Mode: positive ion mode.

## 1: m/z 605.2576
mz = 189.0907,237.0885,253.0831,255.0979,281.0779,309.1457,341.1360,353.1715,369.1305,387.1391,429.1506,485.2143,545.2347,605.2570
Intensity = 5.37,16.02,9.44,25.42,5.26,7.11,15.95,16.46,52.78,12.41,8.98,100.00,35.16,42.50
assignment = C12H13O2+,C14H14NaO2+,C14H14NaO3+,C14H16NaO3+,C15H14NaO4+,C18H22NaO3+,-,C20H26NaO4+,C19H22NaO6+,C19H24NaO7+,C21H26NaO8+,-,C27H38NaO10+,C29H42NaO12+ (precursor)
C29H42NaO12+; most likely C29H42O12 as [M+Na]+. No structure assigned. Estimated probability 0.86. Observed at 2.6 min.

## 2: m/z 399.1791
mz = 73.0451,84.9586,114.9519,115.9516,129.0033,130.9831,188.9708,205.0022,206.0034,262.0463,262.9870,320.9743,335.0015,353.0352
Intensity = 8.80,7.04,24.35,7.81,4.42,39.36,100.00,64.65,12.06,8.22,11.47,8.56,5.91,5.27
Ion formula probably C21H28NaO6+. This scan alone may not settle the call. Some main peaks are unassigned, so the spectrum may be mixed. Observed at 2.6 min.

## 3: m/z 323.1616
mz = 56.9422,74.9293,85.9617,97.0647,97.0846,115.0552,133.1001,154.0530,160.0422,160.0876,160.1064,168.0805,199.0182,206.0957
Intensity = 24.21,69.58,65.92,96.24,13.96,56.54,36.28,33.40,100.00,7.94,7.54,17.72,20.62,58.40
Ion formula probably C19H24NaO3+. This scan alone may not settle the call. Some main peaks are unassigned, so the spectrum may be mixed. Observed at 2.7 min.

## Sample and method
Source: Thapsia garganica
Preparation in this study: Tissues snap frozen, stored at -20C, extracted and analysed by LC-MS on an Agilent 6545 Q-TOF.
Title: Thapsia Chemical Defense
